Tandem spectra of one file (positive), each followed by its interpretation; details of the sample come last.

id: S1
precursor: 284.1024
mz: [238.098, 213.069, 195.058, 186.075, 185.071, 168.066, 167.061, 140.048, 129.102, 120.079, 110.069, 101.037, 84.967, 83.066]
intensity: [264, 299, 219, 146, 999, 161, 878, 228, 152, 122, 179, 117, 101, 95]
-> C15H14N3O3+; most likely C15H13N3O3 as [M+H]+. No structure assigned. Class: Indoles and derivatives. Retention 5.0 min.
Ranked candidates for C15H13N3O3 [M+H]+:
2-(9H-pyrido[3,4-b]indole-3-carbonylamino)propanoic acid, CC(NC(=O)c1cc2c(cn1)[nH]c1ccccc12)C(=O)O (0.48)
methyl 2-(9H-pyrido[3,4-b]indole-3-carbonylamino)acetate, COC(=O)CNC(=O)c1cc2c(cn1)[nH]c1ccccc12 (0.08)
not listed (0.44)
Fragment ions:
238.098 C14H12N3O+
195.058 C12H7N2O+
185.071 C11H9N2O+
167.061 C11H7N2+
140.048 C10H6N+
101.037 C8H5+

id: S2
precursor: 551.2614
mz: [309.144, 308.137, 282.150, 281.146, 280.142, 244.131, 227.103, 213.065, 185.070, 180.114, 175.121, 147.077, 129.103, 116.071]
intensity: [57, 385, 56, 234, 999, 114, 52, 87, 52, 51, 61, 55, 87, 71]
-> C28H35N6O6+; most likely C28H34N6O6 as [M+H]+. No structure assigned. Class: Carboxylic acids and derivatives. Retention 5.2 min.
Fragment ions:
213.065 C12H9N2O2+
185.070 C11H9N2O+
180.114 C9H14N3O+
147.077 C5H11N2O3+
129.103 C6H13N2O+
116.071 C5H10NO2+

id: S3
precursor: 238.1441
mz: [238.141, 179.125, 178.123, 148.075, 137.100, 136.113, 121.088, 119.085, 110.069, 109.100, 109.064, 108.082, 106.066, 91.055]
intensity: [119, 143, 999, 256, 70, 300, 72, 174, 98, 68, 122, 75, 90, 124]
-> C13H20NO3+; most likely C13H19NO3 as [M+H]+. No structure assigned. Retention 5.1 min.
Fragment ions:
238.141 C13H20NO3+ precursor
178.123 C11H16NO+
148.075 C9H10NO+
136.113 C9H14N+
119.085 C9H11+
109.100 C8H13+
109.064 C7H9O+
108.082 C7H10N+
106.066 C7H8N+
91.055 C7H7+

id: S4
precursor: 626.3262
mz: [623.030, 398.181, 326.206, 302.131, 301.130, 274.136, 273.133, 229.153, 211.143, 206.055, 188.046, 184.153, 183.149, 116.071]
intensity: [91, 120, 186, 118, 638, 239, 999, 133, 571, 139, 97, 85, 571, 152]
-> C31H44N7O7+; most likely C31H43N7O7 as [M+H]+. No structure assigned. Retention 4.8 min.
Fragment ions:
229.153 C11H21N2O3+
211.143 C11H19N2O2+
206.055 C9H8N3O3+
188.046 C9H6N3O2+
183.149 C10H19N2O+
116.071 C5H10NO2+

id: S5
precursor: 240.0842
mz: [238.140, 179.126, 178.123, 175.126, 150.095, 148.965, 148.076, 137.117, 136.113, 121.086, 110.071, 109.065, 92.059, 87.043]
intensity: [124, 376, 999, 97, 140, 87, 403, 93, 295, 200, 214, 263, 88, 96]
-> Fragments with one fitting formula: 87.043 C4H7O2+. Retention 5.1 min.

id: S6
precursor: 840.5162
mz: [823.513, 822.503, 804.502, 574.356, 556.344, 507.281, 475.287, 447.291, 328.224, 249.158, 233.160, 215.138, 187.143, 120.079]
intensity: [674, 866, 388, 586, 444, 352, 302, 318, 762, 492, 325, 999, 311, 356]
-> C44H70N7O9+; most likely C44H69N7O9 as [M+H]+. No structure assigned. This scan alone may not settle the call. Retention 5.4 min.
Fragment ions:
804.502 C44H66N7O7+
233.160 C9H21N4O3+
215.138 C10H19N2O3+

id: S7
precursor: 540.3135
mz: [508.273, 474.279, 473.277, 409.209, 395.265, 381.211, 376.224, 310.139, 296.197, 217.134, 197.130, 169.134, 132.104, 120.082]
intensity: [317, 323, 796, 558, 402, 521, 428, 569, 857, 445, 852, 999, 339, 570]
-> Fragments with one fitting formula: 132.104 C6H14NO2+. Retention 4.7 min.

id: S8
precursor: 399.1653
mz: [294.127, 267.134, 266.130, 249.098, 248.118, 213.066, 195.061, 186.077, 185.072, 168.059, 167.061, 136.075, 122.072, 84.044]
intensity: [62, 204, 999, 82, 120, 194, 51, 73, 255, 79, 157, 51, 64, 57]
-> C20H23N4O5+; most likely C20H22N4O5 as [M+H]+. No structure assigned. This scan alone may not settle the call. Retention 5.0 min.
Ranked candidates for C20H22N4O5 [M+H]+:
CC(C)C(NC(=O)c1cc2c(cn1)[nH]c1ccccc12)C(=O)NC(CO)C(=O)O (in silico) (0.18)
not listed (0.82)
Fragment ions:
294.127 C17H16N3O2+
266.130 C16H16N3O+
249.098 C11H13N4O3+
248.118 C16H14N3+
213.066 C12H9N2O2+
185.072 C11H9N2O+
167.061 C11H7N2+
122.072 C6H8N3+
84.044 C4H6NO+

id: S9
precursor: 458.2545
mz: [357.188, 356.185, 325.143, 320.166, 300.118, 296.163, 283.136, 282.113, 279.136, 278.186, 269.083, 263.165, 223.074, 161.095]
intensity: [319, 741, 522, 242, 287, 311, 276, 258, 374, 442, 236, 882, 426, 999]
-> C26H36NO6+; most likely C26H35NO6 as [M+H]+. No structure assigned. Retention 4.7 min.
Fragment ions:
356.185 C21H26NO4+
325.143 C20H21O4+
296.163 C19H22NO2+
283.136 C18H19O3+
282.113 C17H16NO3+
279.136 C19H19O2+
269.083 C16H13O4+
263.165 C16H23O3+
223.074 C15H11O2+
161.095 C11H13O+

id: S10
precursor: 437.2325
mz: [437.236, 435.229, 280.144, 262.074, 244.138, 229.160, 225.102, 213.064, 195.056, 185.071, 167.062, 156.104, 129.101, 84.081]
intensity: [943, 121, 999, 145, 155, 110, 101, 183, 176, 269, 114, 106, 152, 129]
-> Fragments with one fitting formula: 156.104 C8H14NO2+, 84.081 C5H10N+. Retention 5.1 min.

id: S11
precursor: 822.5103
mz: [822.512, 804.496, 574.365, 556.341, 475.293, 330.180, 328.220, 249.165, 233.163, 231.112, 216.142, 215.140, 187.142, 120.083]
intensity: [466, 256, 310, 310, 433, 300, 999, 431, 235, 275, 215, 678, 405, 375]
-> C44H68N7O8+; most likely C44H67N7O8 as [M+H]+. No structure assigned. Retention 5.5 min.
Fragment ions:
822.512 C44H68N7O8+ precursor
804.496 C44H66N7O7+
231.112 C13H15N2O2+
215.140 C10H19N2O3+
120.083 C8H10N+

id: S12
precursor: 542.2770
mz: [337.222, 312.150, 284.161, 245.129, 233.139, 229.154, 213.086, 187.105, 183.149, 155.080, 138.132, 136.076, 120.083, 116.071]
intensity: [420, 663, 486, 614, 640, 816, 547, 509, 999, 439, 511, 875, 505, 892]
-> Fragments with one fitting formula: 116.071 C5H10NO2+. Retention 4.8 min.

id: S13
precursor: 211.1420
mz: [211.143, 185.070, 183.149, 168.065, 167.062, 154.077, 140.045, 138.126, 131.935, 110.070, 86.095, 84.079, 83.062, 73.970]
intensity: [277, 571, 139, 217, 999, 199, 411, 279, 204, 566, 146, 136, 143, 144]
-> Ion formula C11H19N2O2+; adduct and structure open. This scan alone may not settle the call. Much of the strong signal is not assigned to this ion. Retention 4.6 min.

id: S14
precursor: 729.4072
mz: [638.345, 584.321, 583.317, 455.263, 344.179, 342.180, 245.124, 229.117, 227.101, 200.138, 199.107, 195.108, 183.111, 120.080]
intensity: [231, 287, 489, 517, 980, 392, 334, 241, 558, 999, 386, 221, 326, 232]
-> Losses from the precursor: C3H9NO2 to 638.345. Retention 4.6 min.

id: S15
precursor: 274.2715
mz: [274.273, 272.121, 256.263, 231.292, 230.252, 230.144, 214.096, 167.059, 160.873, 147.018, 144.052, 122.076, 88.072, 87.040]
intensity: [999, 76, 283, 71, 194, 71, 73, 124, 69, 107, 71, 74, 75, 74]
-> Best ion formula, uncertain: C16H36NO2+. This scan alone may not settle the call. Retention 5.3 min.

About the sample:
Source given for the study: environmental samples
Mass spectrometer: maXis
Preparation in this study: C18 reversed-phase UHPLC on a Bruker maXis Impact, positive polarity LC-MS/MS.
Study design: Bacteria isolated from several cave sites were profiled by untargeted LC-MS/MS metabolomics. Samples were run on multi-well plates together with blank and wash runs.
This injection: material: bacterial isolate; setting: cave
Study: Cave Bacteria Metabolic Profiling
